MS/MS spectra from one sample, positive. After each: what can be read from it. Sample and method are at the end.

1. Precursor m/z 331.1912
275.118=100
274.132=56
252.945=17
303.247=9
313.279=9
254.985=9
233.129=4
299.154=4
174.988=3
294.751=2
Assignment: Ion formula C18H28NaO4+; adduct and structure open. This ion alone may not settle the call. Some main peaks are unassigned, so the spectrum may be mixed. Retention time: 8.0 min.

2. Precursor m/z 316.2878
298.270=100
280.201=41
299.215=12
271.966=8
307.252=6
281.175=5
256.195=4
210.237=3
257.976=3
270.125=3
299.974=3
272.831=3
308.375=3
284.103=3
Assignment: Tentative composition C18H38NO3+. This ion alone may not settle the call. Some main peaks are unassigned, so the spectrum may be mixed. Retention time: 1.4 min.

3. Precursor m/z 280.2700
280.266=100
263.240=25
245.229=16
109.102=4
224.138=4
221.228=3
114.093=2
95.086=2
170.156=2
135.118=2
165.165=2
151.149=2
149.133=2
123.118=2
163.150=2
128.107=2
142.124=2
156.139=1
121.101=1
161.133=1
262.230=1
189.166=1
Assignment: Unassigned. Retention time: 9.7 min.

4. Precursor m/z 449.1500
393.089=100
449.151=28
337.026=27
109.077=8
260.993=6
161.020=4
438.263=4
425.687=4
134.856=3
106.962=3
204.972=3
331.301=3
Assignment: Low-mass fragments fit 109.077 C6H9N2+. Candidate ion formulas, none certain: C21H26N2O7P+ (score 0.09, explains 52%). Retention time: 3.5 min.

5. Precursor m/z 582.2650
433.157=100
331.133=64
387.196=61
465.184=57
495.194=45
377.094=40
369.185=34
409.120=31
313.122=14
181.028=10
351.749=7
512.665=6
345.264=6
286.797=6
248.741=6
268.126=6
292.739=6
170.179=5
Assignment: Candidate ion formulas, none certain: C34H36N3O6+ (score 0.23, explains 79%). Retention time: 1.5 min.

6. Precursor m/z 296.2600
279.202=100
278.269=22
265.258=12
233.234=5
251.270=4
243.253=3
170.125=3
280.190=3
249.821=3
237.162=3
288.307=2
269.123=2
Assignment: Ion formula C18H34NO2+; adduct and structure open. This scan alone may not settle the call. Some main peaks are unassigned, so the spectrum may be mixed. Retention time: 3.9 min.

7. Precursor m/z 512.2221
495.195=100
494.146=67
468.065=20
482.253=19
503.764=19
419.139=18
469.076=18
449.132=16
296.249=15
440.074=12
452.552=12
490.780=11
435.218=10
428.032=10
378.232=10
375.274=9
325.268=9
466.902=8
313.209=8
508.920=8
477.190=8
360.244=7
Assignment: Tentative composition C30H30N3O5+. Some main peaks are unassigned, so the spectrum may be mixed. Retention time: 1.3 min.

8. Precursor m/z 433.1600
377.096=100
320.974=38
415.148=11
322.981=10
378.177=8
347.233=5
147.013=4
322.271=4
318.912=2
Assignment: Neutral losses: H2O to 415.148, C4H8 to 377.096. Retention time: 1.5 min.

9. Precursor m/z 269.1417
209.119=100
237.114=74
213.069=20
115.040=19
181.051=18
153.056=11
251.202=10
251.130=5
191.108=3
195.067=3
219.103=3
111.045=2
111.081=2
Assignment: Neutral losses: CH4O to 237.114, C2H4O2 to 209.119. Candidate ion formulas, none certain: C14H21O5+ (score 0.62, explains 81%). Assuming C14H21O5+: fragment formulas: 251.130 C14H19O4+, 237.114 C13H17O4+, 209.119 C12H17O3+, 181.051 C9H9O4+, 153.056 C8H9O3+, 115.040 C5H7O3+. Retention time: 9.3 min.

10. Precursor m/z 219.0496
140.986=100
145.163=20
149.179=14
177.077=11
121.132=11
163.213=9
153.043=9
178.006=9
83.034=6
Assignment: Tentative composition C12H11O2S+. This scan alone may not settle the call. Some main peaks are unassigned, so the spectrum may be mixed. Retention time: 4.5 min.

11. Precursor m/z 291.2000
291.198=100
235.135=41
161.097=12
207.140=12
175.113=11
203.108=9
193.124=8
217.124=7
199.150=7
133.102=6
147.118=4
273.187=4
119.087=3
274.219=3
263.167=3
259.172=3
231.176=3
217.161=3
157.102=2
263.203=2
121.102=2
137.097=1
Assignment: No annotation. Retention time: 9.3 min.

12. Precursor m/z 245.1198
245.119=100 (C15H17O3+ precursor)
203.072=21 (C12H11O3+)
128.954=4
213.129=4
163.017=3
217.124=3 (C14H17O2+)
217.088=2 (C13H13O3+)
187.150=1
151.016=1
186.814=1
227.107=1
189.093=1 (C12H13O2+)
170.217=1
124.001=1
175.075=1
133.940=1
Assignment: Tentative composition C15H17O3+. Estimated probability 0.66. Retention time: 3.8 min.

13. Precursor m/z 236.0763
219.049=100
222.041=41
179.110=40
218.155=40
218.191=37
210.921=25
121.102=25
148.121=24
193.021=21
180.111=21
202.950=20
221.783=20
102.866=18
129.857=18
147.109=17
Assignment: Neutral losses: NH3 to 219.049. Low-mass fragments fit 121.102 C9H13+. Retention time: 6.6 min.

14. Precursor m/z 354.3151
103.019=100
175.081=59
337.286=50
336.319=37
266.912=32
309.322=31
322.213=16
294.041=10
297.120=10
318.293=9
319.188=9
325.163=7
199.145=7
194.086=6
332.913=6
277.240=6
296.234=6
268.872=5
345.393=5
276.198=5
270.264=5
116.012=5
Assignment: Tentative composition C20H40N3O2+. Some main peaks are unassigned, so the spectrum may be mixed. Retention time: 7.6 min.

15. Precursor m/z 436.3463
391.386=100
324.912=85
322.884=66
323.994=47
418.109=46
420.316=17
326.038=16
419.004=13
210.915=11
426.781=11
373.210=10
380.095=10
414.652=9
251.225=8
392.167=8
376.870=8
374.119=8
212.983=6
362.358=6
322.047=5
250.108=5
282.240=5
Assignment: Tentative composition C26H46NO4+. Some main peaks are unassigned, so the spectrum may be mixed. Retention time: 4.3 min.

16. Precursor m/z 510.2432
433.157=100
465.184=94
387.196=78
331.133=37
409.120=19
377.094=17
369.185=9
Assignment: Neutral losses: C2H7N to 465.184. Candidate ion formulas, none certain: C31H32N3O4+ (score 0.46, explains 85%). Retention time: 6.8 min.

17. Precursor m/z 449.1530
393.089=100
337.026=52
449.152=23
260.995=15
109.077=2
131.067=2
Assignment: Neutral losses: C4H8 to 393.089. Candidate ion formulas, none certain: C20H25N4O6S+ (score 0.64, explains 89%). Top candidate: [M+H]+ of C20H24N4O6S. Assuming C20H25N4O6S+: assigned ions: 393.089 C16H17N4O6S+, 337.026 C12H9N4O6S+, 260.995 C6H5N4O6S+. Retention time: 5.7 min.

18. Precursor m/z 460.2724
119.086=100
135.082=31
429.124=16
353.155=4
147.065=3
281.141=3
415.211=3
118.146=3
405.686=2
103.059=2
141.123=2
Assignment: Low-mass fragments fit 135.082 C9H11O+, 119.086 C9H11+. Candidate ion formulas, none certain: C26H38NO6+ (score 0.19, explains 53%). Retention time: 5.9 min.

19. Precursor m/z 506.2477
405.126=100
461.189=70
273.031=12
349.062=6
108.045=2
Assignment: Neutral losses: C2H7N to 461.189. Retention time: 9.6 min.

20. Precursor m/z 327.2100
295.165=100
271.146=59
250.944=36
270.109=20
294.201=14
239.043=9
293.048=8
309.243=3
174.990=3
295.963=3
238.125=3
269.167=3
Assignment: Tentative composition C20H27N2O2+. This scan alone may not settle the call. Some main peaks are unassigned, so the spectrum may be mixed. Retention time: 9.4 min.

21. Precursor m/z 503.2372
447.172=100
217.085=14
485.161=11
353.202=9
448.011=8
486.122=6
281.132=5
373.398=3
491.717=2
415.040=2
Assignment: Candidate ion formulas, none certain: C33H31N2O3+ (score 0.20, explains 38%). Retention time: 4.8 min.

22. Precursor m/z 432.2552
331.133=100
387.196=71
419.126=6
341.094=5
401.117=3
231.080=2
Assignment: Neutral losses: C2H7N to 387.196. Candidate ion formulas, none certain: C21H39NO6P+ (score 0.18, explains 76%). Retention time: 5.9 min.

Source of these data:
Sample origin: Mus musculus
Acquired on: LTQ Orbitrap Velos
Preparation in this study: Lipid extraction from about 2x10^5 dendritic cells; LC-MS in positive ion mode on an LTQ Orbitrap Velos.
Run details: treatment: West Nile virus wild type (WNV-NY); material: dendritic cells; method: lipidomics, positive mode, LTQ Orbitrap Velos; time: 8 h
Dataset: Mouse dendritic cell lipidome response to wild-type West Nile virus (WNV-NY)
